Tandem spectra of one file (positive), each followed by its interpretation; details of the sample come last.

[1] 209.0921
strong (>30%): 209.0924 [C10H13N2O3+ precursor]
medium (5-30%): 70.0654 [C4H8N+ (C6H5NO3 lost)] 76.0396 [C2H6NO2+ (C8H7NO lost)] 84.0811 [C5H10N+ (C5H3NO3 lost)] 100.0761 [C5H10NO+ (C5H3NO2 lost)] 107.0493 [C7H7O+ (C3H6N2O2 lost)] 110.0605 [C6H8NO+ (C4H5NO2 lost)] 110.0717 118.0656 [C8H8N+ (C2H5NO3 lost)] 145.0766 [C9H9N2+ (CH2O2 + H2O lost)] 163.0868 [C9H11N2O+ (CH2O2 lost)] 164.1189 181.0976 [C9H13N2O2+ (CO lost)] 191.0821 [C10H11N2O2+ (H2O lost)]
weak (<5%): 86.0968 87.0443 [C4H7O2+ (C6H6N2O lost)] 121.0651 [C8H9O+ (C2H4N2O2 lost)] 150.0555 [C8H8NO2+ (C2H5NO lost)]
Call: Best ion formula, uncertain: C10H13N2O3+. Confidence 0.83. CE 30.

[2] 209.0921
strong (>30%): 209.0922 [C10H13N2O3+ precursor]
medium (5-30%): 76.0396 [C2H6NO2+ (C8H7NO lost)] 84.0810 [C5H10N+ (C5H3NO3 lost)] 100.0760 [C5H10NO+ (C5H3NO2 lost)] 110.0715 118.0656 [C8H8N+ (C2H5NO3 lost)] 145.0765 [C9H9N2+ (CH2O2 + H2O lost)] 163.0867 [C9H11N2O+ (CH2O2 lost)] 164.1187 181.0974 [C9H13N2O2+ (CO lost)] 191.0821 [C10H11N2O2+ (H2O lost)]
weak (<5%): 70.0653 [C4H8N+ (C6H5NO3 lost)] 86.0967 121.0652 [C8H9O+ (C2H4N2O2 lost)] 149.0432 150.0554 [C8H8NO2+ (C2H5NO lost)] 164.0711 [C9H10NO2+ (CH3NO lost)] 181.0610 [C8H9N2O3+ (C2H4 lost)]
Call: Best ion formula, uncertain: C10H13N2O3+. Confidence 0.83. CE 30.

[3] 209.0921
strong (>30%): 209.0922 [C10H13N2O3+ precursor]
medium (5-30%): 70.0653 [C4H8N+ (C6H5NO3 lost)] 76.0396 [C2H6NO2+ (C8H7NO lost)] 84.0811 [C5H10N+ (C5H3NO3 lost)] 100.0760 [C5H10NO+ (C5H3NO2 lost)] 110.0716 118.0655 [C8H8N+ (C2H5NO3 lost)] 145.0765 [C9H9N2+ (CH2O2 + H2O lost)] 163.0867 [C9H11N2O+ (CH2O2 lost)] 164.1188 181.0613 [C8H9N2O3+ (C2H4 lost)] 181.0974 [C9H13N2O2+ (CO lost)] 191.0820 [C10H11N2O2+ (H2O lost)]
weak (<5%): 106.0654 [C7H8N+ (C3H5NO3 lost)] 107.0495 [C7H7O+ (C3H6N2O2 lost)] 149.0429 150.0552 [C8H8NO2+ (C2H5NO lost)] 191.1180
Call: Best ion formula, uncertain: C10H13N2O3+. Confidence 0.83. CE 30.

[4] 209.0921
strong (>30%): 209.0925 [C10H13N2O3+ precursor]
medium (5-30%): 70.0654 [C4H8N+ (C6H5NO3 lost)] 76.0396 [C2H6NO2+ (C8H7NO lost)] 84.0811 [C5H10N+ (C5H3NO3 lost)] 100.0761 [C5H10NO+ (C5H3NO2 lost)] 110.0717 145.0766 [C9H9N2+ (CH2O2 + H2O lost)] 163.0874 [C9H11N2O+ (CH2O2 lost)] 164.1190 181.0612 [C8H9N2O3+ (C2H4 lost)] 181.0981 [C9H13N2O2+ (CO lost)] 191.0820 [C10H11N2O2+ (H2O lost)]
weak (<5%): 86.0968 107.0496 [C7H7O+ (C3H6N2O2 lost)] 110.0607 [C6H8NO+ (C4H5NO2 lost)] 118.0655 [C8H8N+ (C2H5NO3 lost)] 149.0433 191.1183
Call: Ion C10H13N2O3+, likely [M+H]+ of C10H12N2O3; structure open. Confidence 0.80. CE 30.

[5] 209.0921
strong (>30%): 209.0925 [C10H13N2O3+ precursor]
medium (5-30%): 70.0654 [C4H8N+ (C6H5NO3 lost)] 84.0810 [C5H10N+ (C5H3NO3 lost)] 100.0760 [C5H10NO+ (C5H3NO2 lost)] 110.0717 118.0658 [C8H8N+ (C2H5NO3 lost)] 121.0652 [C8H9O+ (C2H4N2O2 lost)] 145.0767 [C9H9N2+ (CH2O2 + H2O lost)] 163.0869 [C9H11N2O+ (CH2O2 lost)] 164.1185 181.0611 [C8H9N2O3+ (C2H4 lost)] 181.0978 [C9H13N2O2+ (CO lost)] 191.0820 [C10H11N2O2+ (H2O lost)]
weak (<5%): 76.0396 [C2H6NO2+ (C8H7NO lost)] 106.0657 [C7H8N+ (C3H5NO3 lost)] 149.0430 150.0552 [C8H8NO2+ (C2H5NO lost)] 191.1184
Call: Best ion formula, uncertain: C10H13N2O3+. Confidence 0.83. CE 30.

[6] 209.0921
strong (>30%): 209.0924 [C10H13N2O3+ precursor]
medium (5-30%): 70.0654 [C4H8N+ (C6H5NO3 lost)] 76.0395 [C2H6NO2+ (C8H7NO lost)] 84.0811 [C5H10N+ (C5H3NO3 lost)] 100.0760 [C5H10NO+ (C5H3NO2 lost)] 110.0716 145.0766 [C9H9N2+ (CH2O2 + H2O lost)] 163.0872 [C9H11N2O+ (CH2O2 lost)] 164.1187 181.0975 [C9H13N2O2+ (CO lost)] 191.0819 [C10H11N2O2+ (H2O lost)]
weak (<5%): 59.0493 [C3H7O+ (C7H6N2O2 lost)] 86.0966 87.0444 [C4H7O2+ (C6H6N2O lost)] 121.0650 [C8H9O+ (C2H4N2O2 lost)] 149.0430 167.0457 [C7H7N2O3+ (C3H6 lost)] 181.0608 [C8H9N2O3+ (C2H4 lost)]
Call: Best ion formula, uncertain: C10H13N2O3+. Confidence 0.83. CE 30.

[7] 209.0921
strong (>30%): 209.0924 [C10H13N2O3+ precursor]
medium (5-30%): 70.0653 [C4H8N+ (C6H5NO3 lost)] 84.0810 [C5H10N+ (C5H3NO3 lost)] 100.0760 [C5H10NO+ (C5H3NO2 lost)] 110.0716 145.0765 [C9H9N2+ (CH2O2 + H2O lost)] 163.0871 [C9H11N2O+ (CH2O2 lost)] 164.1190 167.0453 [C7H7N2O3+ (C3H6 lost)] 181.0611 [C8H9N2O3+ (C2H4 lost)] 181.0975 [C9H13N2O2+ (CO lost)] 191.0820 [C10H11N2O2+ (H2O lost)]
weak (<5%): 76.0396 [C2H6NO2+ (C8H7NO lost)] 86.0968 89.0600 [C4H9O2+ (C6H4N2O lost)] 107.0493 [C7H7O+ (C3H6N2O2 lost)] 121.0653 [C8H9O+ (C2H4N2O2 lost)] 163.0755
Call: Best ion formula, uncertain: C10H13N2O3+. Confidence 0.83. CE 30.

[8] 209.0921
strong (>30%): 209.0924 [C10H13N2O3+ precursor]
medium (5-30%): 70.0653 [C4H8N+ (C6H5NO3 lost)] 84.0810 [C5H10N+ (C5H3NO3 lost)] 100.0760 [C5H10NO+ (C5H3NO2 lost)] 110.0716 145.0766 [C9H9N2+ (CH2O2 + H2O lost)] 163.0868 [C9H11N2O+ (CH2O2 lost)] 164.1187 181.0978 [C9H13N2O2+ (CO lost)] 191.0818 [C10H11N2O2+ (H2O lost)]
weak (<5%): 59.0492 [C3H7O+ (C7H6N2O2 lost)] 76.0395 [C2H6NO2+ (C8H7NO lost)] 86.0967 121.0649 [C8H9O+ (C2H4N2O2 lost)] 149.0430 167.0456 [C7H7N2O3+ (C3H6 lost)] 181.0611 [C8H9N2O3+ (C2H4 lost)] 191.1183
Call: Best ion formula, uncertain: C10H13N2O3+. Confidence 0.83. CE 30.

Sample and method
Acquired on: Thermo Orbitrap Exploris 480
Sample: material: feces; extract: 50% methanol, C18 solid phase extraction; clinical group: ME/CFS patient; condition: MECFS; chromatography: Reversed phase; CORTECS UPLC T3 (50 x 2.1mm, 1.6um); sample source: Fecal sample
Project: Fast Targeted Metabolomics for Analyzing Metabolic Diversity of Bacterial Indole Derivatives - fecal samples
